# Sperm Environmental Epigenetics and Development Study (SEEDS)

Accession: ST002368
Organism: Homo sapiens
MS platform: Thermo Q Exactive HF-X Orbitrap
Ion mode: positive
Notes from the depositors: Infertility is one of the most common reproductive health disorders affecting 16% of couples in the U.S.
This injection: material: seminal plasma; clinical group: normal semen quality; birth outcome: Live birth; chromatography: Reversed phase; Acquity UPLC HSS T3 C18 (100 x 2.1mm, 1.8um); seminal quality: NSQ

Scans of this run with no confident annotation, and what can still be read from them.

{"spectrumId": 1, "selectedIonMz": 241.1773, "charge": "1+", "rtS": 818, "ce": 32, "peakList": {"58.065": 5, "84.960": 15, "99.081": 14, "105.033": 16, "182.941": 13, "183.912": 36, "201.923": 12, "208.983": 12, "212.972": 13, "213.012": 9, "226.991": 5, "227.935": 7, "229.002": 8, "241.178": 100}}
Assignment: No formula scored well. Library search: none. The spectrum may be mixed.

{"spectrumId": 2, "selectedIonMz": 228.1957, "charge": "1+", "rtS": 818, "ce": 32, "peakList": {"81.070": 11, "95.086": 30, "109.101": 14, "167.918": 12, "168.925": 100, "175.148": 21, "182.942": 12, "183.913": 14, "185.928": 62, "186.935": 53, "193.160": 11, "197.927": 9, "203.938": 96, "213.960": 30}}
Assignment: Tentative composition C13H26NO2+. The call may need more than this one scan. Much of the strong signal is not assigned to this ion. The spectrum may be mixed.

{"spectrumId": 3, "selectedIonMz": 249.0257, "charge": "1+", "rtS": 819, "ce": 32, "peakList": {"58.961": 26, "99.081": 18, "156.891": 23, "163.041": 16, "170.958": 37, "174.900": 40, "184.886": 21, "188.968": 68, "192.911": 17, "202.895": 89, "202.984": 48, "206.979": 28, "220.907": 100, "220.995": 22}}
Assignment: Reads as inorganic or metal-containing ion. The spectrum may be mixed.

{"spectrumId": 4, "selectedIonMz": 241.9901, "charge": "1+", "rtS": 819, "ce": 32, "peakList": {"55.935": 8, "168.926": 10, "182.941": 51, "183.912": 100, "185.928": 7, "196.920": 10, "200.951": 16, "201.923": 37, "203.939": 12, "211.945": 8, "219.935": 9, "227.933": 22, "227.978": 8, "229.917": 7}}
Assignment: Reads as inorganic or metal-containing ion. The spectrum may be mixed.

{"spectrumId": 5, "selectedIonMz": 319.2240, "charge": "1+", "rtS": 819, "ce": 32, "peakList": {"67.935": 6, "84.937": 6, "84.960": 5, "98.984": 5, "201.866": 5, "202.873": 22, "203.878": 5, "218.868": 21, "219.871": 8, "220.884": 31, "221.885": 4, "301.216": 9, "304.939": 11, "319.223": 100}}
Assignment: No formula scored well. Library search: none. The spectrum may be mixed.

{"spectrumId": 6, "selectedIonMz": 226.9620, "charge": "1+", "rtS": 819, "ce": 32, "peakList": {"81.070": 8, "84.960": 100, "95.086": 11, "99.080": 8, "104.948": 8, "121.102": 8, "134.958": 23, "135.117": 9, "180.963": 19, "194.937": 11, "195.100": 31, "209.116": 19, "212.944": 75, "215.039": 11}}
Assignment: No formula scored well. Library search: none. The spectrum may be mixed.

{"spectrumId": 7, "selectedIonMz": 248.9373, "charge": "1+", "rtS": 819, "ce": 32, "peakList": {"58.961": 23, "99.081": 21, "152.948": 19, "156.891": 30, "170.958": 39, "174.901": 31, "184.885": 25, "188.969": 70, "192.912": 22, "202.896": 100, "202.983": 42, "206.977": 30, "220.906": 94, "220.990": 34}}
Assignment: Reads as inorganic or metal-containing ion. The spectrum may be mixed.

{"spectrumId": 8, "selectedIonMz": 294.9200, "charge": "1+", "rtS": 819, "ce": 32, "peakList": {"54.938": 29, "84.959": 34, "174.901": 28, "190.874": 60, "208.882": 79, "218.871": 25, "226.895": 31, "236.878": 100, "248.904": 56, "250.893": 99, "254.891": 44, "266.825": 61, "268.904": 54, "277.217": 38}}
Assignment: Reads as inorganic or metal-containing ion. The spectrum may be mixed.

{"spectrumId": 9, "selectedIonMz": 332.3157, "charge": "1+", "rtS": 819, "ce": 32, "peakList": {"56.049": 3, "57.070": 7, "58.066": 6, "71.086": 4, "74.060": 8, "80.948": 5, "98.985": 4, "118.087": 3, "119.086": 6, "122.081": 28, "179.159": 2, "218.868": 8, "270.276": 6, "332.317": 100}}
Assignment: The ion is C19H42NO3+. Likely class: Organonitrogen compounds. This scan alone may not settle the call. The spectrum may be mixed.
Possible structures for C19H42NO3 [M]+ (probability): 0.11 CCCCCCCCCCCCCCC[N+](O)(CCO)CCO (in silico); 0.89 other

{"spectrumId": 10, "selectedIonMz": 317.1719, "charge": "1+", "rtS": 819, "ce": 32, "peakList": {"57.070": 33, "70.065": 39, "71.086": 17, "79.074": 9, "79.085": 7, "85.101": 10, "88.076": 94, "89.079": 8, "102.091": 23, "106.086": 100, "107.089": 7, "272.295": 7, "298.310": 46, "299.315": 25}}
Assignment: Fragments with one fitting formula: 106.086 C4H12NO2+, 102.091 C5H12NO+, 88.076 C4H10NO+, 71.086 C5H11+, 70.065 C4H8N+, 57.070 C4H9+. Often a marker: 70.065 (proline immonium); isomers are possible. No formula scored well. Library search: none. The spectrum may be mixed.

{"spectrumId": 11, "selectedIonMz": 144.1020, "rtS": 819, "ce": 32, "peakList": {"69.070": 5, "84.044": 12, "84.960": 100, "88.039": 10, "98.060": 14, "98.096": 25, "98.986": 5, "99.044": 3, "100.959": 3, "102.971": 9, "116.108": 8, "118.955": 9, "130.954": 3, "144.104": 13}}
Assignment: Losses from the precursor: CH2O2 to 98.096, C2H6O to 98.060. The ion is C7H14NO2+. Much of the strong signal is not assigned to this ion.

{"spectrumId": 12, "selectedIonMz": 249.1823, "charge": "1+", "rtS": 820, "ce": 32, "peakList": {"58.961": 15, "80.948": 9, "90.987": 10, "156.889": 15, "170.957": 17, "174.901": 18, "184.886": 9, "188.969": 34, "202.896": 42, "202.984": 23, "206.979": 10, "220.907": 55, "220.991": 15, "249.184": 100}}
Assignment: Reads as inorganic or metal-containing ion. The spectrum may be mixed.

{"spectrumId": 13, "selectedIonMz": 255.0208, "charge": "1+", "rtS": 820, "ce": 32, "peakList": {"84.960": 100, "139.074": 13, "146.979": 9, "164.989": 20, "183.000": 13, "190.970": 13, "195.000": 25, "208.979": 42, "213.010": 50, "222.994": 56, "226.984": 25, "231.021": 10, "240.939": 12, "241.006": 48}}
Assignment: Reads as calcium adduct ion (CaC6H15O6S+).

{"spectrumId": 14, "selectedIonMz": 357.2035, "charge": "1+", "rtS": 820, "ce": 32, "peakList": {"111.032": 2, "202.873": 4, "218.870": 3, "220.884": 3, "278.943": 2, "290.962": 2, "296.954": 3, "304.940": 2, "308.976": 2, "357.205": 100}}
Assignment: Tentative composition C20H30NaO4+. This scan alone may not settle the call.

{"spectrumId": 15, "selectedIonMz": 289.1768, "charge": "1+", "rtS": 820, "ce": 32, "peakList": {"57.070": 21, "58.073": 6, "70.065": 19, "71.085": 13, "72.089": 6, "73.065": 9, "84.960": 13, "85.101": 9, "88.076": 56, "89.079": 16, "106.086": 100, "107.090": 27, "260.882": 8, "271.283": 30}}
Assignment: Fragments with one fitting formula: 106.086 C4H12NO2+, 88.076 C4H10NO+, 85.101 C6H13+, 73.065 C4H9O+, 71.085 C5H11+, 70.065 C4H8N+, 57.070 C4H9+. Often a marker: 70.065 (proline immonium); isomers are possible. No formula scored well. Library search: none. The spectrum may be mixed.

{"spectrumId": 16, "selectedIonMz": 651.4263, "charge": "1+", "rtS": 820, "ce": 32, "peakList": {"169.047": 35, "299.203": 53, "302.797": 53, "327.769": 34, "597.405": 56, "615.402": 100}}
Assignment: Tentative composition C40H59O7+. Another ion of the same compound would help confirm this. Much of the strong signal is not assigned to this ion.

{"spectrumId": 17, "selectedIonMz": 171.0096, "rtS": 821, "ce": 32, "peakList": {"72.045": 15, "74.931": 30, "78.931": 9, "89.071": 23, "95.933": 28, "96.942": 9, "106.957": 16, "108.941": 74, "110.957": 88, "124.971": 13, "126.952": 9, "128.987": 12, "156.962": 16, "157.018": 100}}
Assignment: Reads as inorganic or metal-containing ion. The spectrum may be mixed.

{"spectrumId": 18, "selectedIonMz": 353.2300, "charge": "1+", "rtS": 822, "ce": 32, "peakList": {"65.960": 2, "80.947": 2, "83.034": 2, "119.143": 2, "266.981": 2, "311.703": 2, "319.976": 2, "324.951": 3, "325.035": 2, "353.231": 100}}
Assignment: Tentative composition C18H34NaO5+. Another ion of the same compound would help confirm this.

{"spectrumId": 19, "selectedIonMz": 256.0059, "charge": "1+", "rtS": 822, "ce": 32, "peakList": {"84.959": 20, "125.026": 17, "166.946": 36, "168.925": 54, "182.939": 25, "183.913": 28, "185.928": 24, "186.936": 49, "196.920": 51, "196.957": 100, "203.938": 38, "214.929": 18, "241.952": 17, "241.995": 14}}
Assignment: Reads as inorganic or metal-containing ion.

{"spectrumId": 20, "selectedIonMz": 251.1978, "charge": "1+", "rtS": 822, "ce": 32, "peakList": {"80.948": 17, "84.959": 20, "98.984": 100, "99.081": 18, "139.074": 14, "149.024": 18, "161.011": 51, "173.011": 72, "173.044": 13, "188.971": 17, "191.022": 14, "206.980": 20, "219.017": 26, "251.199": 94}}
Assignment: Fragments with one fitting formula: 99.081 C6H11O+. No formula scored well. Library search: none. The spectrum may be mixed.

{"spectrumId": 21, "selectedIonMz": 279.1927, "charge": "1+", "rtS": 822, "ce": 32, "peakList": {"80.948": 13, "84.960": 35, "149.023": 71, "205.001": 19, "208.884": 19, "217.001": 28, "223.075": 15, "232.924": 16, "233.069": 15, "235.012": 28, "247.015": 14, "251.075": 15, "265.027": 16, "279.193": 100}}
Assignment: No formula scored well. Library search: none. The spectrum may be mixed.

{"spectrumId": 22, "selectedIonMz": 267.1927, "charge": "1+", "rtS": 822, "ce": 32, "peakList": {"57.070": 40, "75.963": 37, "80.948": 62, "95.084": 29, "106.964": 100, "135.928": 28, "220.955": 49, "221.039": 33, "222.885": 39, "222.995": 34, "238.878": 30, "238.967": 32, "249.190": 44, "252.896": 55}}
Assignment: Reads as inorganic or metal-containing ion. This scan alone may not settle the call. The spectrum may be mixed.

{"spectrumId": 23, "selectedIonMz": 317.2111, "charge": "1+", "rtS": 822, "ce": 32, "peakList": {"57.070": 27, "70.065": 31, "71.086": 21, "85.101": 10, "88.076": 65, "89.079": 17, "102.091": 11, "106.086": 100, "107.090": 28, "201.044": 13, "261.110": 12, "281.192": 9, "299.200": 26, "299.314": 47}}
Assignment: Fragments with one fitting formula: 106.086 C4H12NO2+, 102.091 C5H12NO+, 88.076 C4H10NO+, 85.101 C6H13+, 71.086 C5H11+, 70.065 C4H8N+, 57.070 C4H9+. Often a marker: 70.065 (proline immonium); isomers are possible. No formula scored well. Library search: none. The spectrum may be mixed.

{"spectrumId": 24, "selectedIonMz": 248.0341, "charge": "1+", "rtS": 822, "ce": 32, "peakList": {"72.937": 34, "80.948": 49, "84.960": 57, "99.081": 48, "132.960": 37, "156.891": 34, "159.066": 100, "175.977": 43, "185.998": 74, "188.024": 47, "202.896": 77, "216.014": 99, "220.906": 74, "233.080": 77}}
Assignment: Reads as inorganic or metal-containing ion.

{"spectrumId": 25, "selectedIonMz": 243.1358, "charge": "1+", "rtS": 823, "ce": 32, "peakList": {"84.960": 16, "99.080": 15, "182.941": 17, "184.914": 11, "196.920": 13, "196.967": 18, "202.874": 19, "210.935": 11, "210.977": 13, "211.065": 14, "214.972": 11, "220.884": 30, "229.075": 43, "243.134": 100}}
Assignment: Fragments with one fitting formula: 99.080 C6H11O+. No formula scored well. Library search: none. The spectrum may be mixed.

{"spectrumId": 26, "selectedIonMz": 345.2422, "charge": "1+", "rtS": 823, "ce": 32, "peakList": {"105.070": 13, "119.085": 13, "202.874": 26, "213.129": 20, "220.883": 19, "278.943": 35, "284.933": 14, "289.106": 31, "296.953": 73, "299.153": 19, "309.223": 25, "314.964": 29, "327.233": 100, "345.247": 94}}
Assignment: Losses from the precursor: H2O to 327.233. Fragments with one fitting formula: 119.085 C9H11+, 105.070 C8H9+. No formula scored well. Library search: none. The spectrum may be mixed.

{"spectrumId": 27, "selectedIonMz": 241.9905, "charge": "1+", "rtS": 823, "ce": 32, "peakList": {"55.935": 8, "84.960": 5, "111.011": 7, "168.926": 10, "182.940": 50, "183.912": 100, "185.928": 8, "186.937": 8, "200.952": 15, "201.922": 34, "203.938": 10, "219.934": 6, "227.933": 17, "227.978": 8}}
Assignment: Reads as inorganic or metal-containing ion.

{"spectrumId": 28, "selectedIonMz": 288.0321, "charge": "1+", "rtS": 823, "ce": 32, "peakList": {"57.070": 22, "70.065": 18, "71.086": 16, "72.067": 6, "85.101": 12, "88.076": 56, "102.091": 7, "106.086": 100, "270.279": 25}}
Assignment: Fragments with one fitting formula: 85.101 C6H13+, 71.086 C5H11+, 70.065 C4H8N+, 57.070 C4H9+. Often a marker: 70.065 (proline immonium); isomers are possible. No formula scored well. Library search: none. The spectrum may be mixed.

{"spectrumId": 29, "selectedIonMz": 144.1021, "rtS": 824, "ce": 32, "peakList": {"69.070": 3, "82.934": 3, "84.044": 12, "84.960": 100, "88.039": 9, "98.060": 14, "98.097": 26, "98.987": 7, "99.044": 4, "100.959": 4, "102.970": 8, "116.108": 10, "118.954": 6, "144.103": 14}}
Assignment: Losses from the precursor: CO to 116.108, CH2O2 to 98.097, C2H6O to 98.060. The ion is C7H14NO2+.
